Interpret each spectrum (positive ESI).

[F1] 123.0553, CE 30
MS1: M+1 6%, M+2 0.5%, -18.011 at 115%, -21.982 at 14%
s, 30-100%	123.0554 [C6H7N2O+ precursor]
m, 5-30%	80.0500 [C5H6N+]
w, 0-5%	96.0448 [C5H6NO+], 106.0291 [C6H4NO+]
Result: [M+H]+ of C6H6N2O; best candidate, uncertain: Nicotinamide, NC(=O)c1cccnc1. Likely class: Pyridines and derivatives. RT 1135 s.
Chance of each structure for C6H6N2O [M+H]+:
  Nicotinamide, NC(=O)c1cccnc1 0.64
  not listed 0.36

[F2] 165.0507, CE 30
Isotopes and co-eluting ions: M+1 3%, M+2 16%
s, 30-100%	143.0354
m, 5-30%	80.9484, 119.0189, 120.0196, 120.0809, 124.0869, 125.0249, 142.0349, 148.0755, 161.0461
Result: Probably not a sample metabolite as such: magnesium adduct ion, MgC6H9N2O2+. This scan alone may not settle the call. RT 1135 s.

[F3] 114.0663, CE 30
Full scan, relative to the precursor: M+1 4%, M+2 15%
s, 30-100%	114.0664 [C4H8N3O+ precursor]
m, 5-30%	86.0717 [C3H8N3+]
w, 0-5%	68.0501, 69.0704, 72.0449 [C3H6NO+], 72.0814, 79.0547, 96.0811, 97.0763, 104.0821
Result: [M+H]+ of C4H7N3O; a weak lead is Creatinine, CN1CC(=O)NC1=N or something close to it. RT 1136 s.
Chance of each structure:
  Creatinine, CN1CC(=O)NC1=N as [M+H]+ 0.38
  Creatine, CN(CC(=O)O)C(=N)N as [M+H-H2O]+ 0.07
  not listed 0.55

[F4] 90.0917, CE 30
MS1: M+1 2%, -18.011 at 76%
s, 30-100%	72.0813 [C4H10N+], 90.0918 [C4H12NO+ precursor]
m, 5-30%	70.0657
Result: C4H12NO+; most likely C4H11NO as [M+H]+. No structure assigned. RT 1137 s.
Chance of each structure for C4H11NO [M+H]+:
  Dimethylethanolamine, CN(C)CCO 0.48
  2-(ethylamino)ethanol, CCNCCO 0.04
  not listed 0.48

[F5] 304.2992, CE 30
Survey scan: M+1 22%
s, 30-100%	304.2995 [C21H38N+ precursor]
m, 5-30%	58.0658 [C3H8N+], 91.0546 [C7H7+], 212.2370 [C14H30N+]
Result: [M]+ of C21H38N; a weak lead is Benzododecinium, CCCCCCCCCCCC[N+](C)(C)Cc1ccccc1 or something close to it. Likely class: Benzene and substituted derivatives. RT 1137 s.
Chance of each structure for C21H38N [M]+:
  Benzododecinium, CCCCCCCCCCCC[N+](C)(C)Cc1ccccc1 0.53
  not listed 0.47

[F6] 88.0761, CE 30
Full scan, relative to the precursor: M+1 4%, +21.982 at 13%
s, 30-100%	70.0657 [C4H8N+], 88.0761 [C4H10NO+ precursor]
m, 5-30%	59.0497 [C3H7O+], 71.0497 [C4H7O+]
w, 0-5%	53.0392 [C4H5+]
Result: C4H10NO+; most likely C4H9NO as [M+H]+. No structure assigned. RT 1138 s.
Chance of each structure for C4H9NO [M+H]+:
  3-aminobut-3-en-2-ol, C=C(N)C(C)O 0.12
  1-aminobut-3-en-1-ol, C=CCC(N)O 0.04
  2-methylazetidin-2-ol, CC1(O)CCN1 0.04
  not listed 0.80

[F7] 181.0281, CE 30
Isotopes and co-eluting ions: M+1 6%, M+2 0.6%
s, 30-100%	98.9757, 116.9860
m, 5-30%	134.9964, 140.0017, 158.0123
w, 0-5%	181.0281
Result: Probably not a sample metabolite as such: calcium adduct ion, CaC6H9N2O2+. RT 1138 s.

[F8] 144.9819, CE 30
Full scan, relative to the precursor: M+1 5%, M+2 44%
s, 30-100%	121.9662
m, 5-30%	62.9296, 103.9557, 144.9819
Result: Reads as inorganic or metal-containing ion. RT 1138 s.

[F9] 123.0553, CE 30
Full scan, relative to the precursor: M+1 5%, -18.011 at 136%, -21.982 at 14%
s, 30-100%	123.0554 [C6H7N2O+ precursor]
m, 5-30%	80.0500 [C5H6N+]
w, 0-5%	96.0448 [C5H6NO+], 106.0290 [C6H4NO+]
Result: [M+H]+ of C6H6N2O, probably Nicotinamide, NC(=O)c1cccnc1. Likely class: Pyridines and derivatives. RT 1139 s.
Chance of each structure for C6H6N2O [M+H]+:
  Nicotinamide, NC(=O)c1cccnc1 0.73
  not listed 0.27

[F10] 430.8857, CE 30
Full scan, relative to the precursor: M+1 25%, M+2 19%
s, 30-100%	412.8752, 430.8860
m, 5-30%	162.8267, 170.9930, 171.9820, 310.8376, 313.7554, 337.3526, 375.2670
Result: Reads as inorganic or metal-containing ion. RT 1139 s.

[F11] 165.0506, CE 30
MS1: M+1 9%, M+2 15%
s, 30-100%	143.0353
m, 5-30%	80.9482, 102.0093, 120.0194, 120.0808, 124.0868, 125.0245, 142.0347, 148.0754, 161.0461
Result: Probably not a sample metabolite as such: magnesium adduct ion, MgC6H9N2O2+. This scan alone may not settle the call. RT 1140 s.

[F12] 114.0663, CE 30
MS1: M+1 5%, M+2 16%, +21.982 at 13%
s, 30-100%	114.0664 [C4H8N3O+ precursor]
m, 5-30%	86.0717 [C3H8N3+]
w, 0-5%	69.0704, 72.0450 [C3H6NO+], 72.0813, 79.0547, 96.0811, 97.0649, 97.0763, 104.0820
Result: [M+H]+ of C4H7N3O; a weak lead is Creatinine, CN1CC(=O)NC1=N or something close to it. Likely class: Carboxylic acids and derivatives. RT 1140 s.
Chance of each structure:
  Creatinine, CN1CC(=O)NC1=N as [M+H]+ 0.37
  Creatine, CN(CC(=O)O)C(=N)N as [M+H-H2O]+ 0.07
  not listed 0.56

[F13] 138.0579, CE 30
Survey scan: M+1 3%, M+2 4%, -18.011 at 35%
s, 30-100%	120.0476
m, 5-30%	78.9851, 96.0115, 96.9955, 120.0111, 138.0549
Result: Losses from the precursor: H2O to 120.0476. Tentative formulas, best first: C4H12NO2S+ 0.80. The first would be C4H11NO2S as [M+H]+. Assuming C4H12NO2S+: fragments: 120.0476 C4H10NOS+, 96.0115 CH6NO2S+, 78.9851 CH3O2S+. RT 1141 s.

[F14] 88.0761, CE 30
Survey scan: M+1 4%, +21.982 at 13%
s, 30-100%	70.0657 [C4H8N+], 88.0761 [C4H10NO+ precursor]
m, 5-30%	53.0392 [C4H5+], 59.0498 [C3H7O+], 71.0497 [C4H7O+]
Result: C4H10NO+; most likely C4H9NO as [M+H]+. No structure assigned. RT 1142 s.
Chance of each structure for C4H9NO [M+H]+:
  3-aminobut-3-en-2-ol, C=C(N)C(C)O 0.12
  1-aminobut-3-en-1-ol, C=CCC(N)O 0.04
  2-methylazetidin-2-ol, CC1(O)CCN1 0.04
  not listed 0.80

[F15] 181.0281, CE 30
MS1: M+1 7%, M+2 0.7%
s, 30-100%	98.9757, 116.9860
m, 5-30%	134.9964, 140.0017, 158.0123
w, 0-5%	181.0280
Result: Probably not a sample metabolite as such: calcium adduct ion, CaC6H9N2O2+. RT 1142 s.

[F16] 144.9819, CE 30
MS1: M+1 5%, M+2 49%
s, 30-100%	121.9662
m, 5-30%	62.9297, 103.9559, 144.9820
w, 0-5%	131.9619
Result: Reads as inorganic or metal-containing ion. RT 1142 s.

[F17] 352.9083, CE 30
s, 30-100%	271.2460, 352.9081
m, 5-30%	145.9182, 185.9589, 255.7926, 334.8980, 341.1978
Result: Reads as inorganic or metal-containing ion. RT 1142 s.

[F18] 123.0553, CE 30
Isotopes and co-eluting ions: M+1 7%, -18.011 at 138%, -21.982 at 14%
s, 30-100%	123.0553 [C6H7N2O+ precursor]
m, 5-30%	80.0499 [C5H6N+]
w, 0-5%	96.0447 [C5H6NO+], 106.0290 [C6H4NO+]
Result: [M+H]+ of C6H6N2O; best candidate, uncertain: Nicotinamide, NC(=O)c1cccnc1. Likely class: Pyridines and derivatives. RT 1142 s.
Chance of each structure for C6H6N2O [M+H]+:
  Nicotinamide, NC(=O)c1cccnc1 0.65
  not listed 0.35

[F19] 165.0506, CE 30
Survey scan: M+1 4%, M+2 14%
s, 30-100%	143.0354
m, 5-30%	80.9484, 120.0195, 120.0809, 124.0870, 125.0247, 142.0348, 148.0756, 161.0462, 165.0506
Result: Probably not a sample metabolite as such: magnesium adduct ion, MgC6H9N2O2+. This scan alone may not settle the call. RT 1143 s.

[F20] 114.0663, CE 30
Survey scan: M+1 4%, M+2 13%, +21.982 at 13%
s, 30-100%	114.0663 [C4H8N3O+ precursor]
m, 5-30%	86.0717 [C3H8N3+]
w, 0-5%	69.0704, 70.0656, 72.0449 [C3H6NO+], 72.0813, 79.0548, 96.0811, 97.0761, 104.0822
Result: [M+H]+ of C4H7N3O; a weak lead is Creatinine, CN1CC(=O)NC1=N or something close to it. Likely class: Carboxylic acids and derivatives. RT 1144 s.
Chance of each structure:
  Creatinine, CN1CC(=O)NC1=N as [M+H]+ 0.38
  Creatine, CN(CC(=O)O)C(=N)N as [M+H-H2O]+ 0.07
  not listed 0.55

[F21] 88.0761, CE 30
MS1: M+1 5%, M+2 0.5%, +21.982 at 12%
s, 30-100%	70.0657 [C4H8N+], 88.0761 [C4H10NO+ precursor]
m, 5-30%	59.0497 [C3H7O+], 71.0497 [C4H7O+]
w, 0-5%	53.0392 [C4H5+]
Result: C4H10NO+; most likely C4H9NO as [M+H]+. No structure assigned. RT 1145 s.
Chance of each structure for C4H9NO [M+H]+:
  3-aminobut-3-en-2-ol, C=C(N)C(C)O 0.12
  1-aminobut-3-en-1-ol, C=CCC(N)O 0.04
  2-methylazetidin-2-ol, CC1(O)CCN1 0.04
  not listed 0.80

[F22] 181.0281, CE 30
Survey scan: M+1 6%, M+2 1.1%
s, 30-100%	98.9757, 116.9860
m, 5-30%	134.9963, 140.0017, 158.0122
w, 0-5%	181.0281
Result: Probably not a sample metabolite as such: calcium adduct ion, CaC6H9N2O2+. RT 1145 s.

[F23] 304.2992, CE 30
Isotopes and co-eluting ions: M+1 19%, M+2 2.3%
s, 30-100%	304.2994 [C21H38N+ precursor]
m, 5-30%	58.0658 [C3H8N+], 91.0546 [C7H7+], 212.2369 [C14H30N+]
Result: [M]+ of C21H38N; a weak lead is Benzododecinium, CCCCCCCCCCCC[N+](C)(C)Cc1ccccc1 or something close to it. RT 1145 s.
Chance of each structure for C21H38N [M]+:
  Benzododecinium, CCCCCCCCCCCC[N+](C)(C)Cc1ccccc1 0.53
  not listed 0.47

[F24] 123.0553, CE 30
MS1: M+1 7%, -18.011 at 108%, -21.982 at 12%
s, 30-100%	123.0554 [C6H7N2O+ precursor]
m, 5-30%	80.0500 [C5H6N+]
w, 0-5%	96.0448 [C5H6NO+], 106.0290 [C6H4NO+]
Result: [M+H]+ of C6H6N2O; best candidate, uncertain: Nicotinamide, NC(=O)c1cccnc1. Likely class: Pyridines and derivatives. RT 1146 s.
Chance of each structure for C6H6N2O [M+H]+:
  Nicotinamide, NC(=O)c1cccnc1 0.64
  not listed 0.36

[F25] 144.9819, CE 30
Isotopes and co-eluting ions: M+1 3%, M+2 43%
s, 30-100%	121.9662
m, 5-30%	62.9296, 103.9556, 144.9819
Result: Reads as inorganic or metal-containing ion. RT 1146 s.

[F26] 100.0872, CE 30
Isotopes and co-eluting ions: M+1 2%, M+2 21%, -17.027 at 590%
s, 30-100%	83.0608 [C4H7N2+], 100.0872 [C4H10N3+ precursor]
m, 5-30%	56.0501 [C3H6N+], 83.0860
w, 0-5%	55.0548
Result: C4H10N3+; most likely C4H9N3 as [M+H]+. No structure assigned. RT 1146 s.

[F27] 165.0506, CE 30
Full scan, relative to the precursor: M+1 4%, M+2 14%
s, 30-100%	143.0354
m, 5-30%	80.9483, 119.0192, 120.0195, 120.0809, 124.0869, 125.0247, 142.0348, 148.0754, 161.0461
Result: Probably not a sample metabolite as such: magnesium adduct ion, MgC6H9N2O2+. This scan alone may not settle the call. RT 1147 s.

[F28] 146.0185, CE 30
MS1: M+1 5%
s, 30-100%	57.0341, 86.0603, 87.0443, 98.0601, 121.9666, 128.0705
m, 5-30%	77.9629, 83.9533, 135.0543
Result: Unassigned. RT 1147 s.

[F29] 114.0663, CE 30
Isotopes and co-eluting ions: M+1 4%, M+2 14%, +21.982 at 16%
s, 30-100%	114.0663 [C4H8N3O+ precursor]
m, 5-30%	86.0717 [C3H8N3+]
w, 0-5%	69.0703, 72.0449 [C3H6NO+], 72.0814, 79.0547, 86.0605, 96.0811, 97.0763, 104.0822
Result: [M+H]+ of C4H7N3O; a weak lead is Creatinine, CN1CC(=O)NC1=N or something close to it. Likely class: Carboxylic acids and derivatives. RT 1148 s.
Chance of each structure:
  Creatinine, CN1CC(=O)NC1=N as [M+H]+ 0.38
  Creatine, CN(CC(=O)O)C(=N)N as [M+H-H2O]+ 0.07
  not listed 0.55

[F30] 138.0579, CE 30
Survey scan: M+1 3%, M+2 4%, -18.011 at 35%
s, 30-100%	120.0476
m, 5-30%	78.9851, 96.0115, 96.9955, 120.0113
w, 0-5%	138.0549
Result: Losses from the precursor: H2O to 120.0476, C3H9N to 78.9851. Tentative formulas, best first: C4H12NO2S+ 0.80. The first would be C4H11NO2S as [M+H]+. Assuming C4H12NO2S+: fragment formulas: 120.0476 C4H10NOS+, 96.0115 CH6NO2S+, 78.9851 CH3O2S+. RT 1149 s.

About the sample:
Organism: Mus musculus
Mass spectrometer: Thermo Q Exactive HF-X Orbitrap
Run details: genotype: wild type; treatment: fed (control); material: Liver; method: HILIC positive mode; extract: acetonitrile/methanol/water 4/4/2
Dataset: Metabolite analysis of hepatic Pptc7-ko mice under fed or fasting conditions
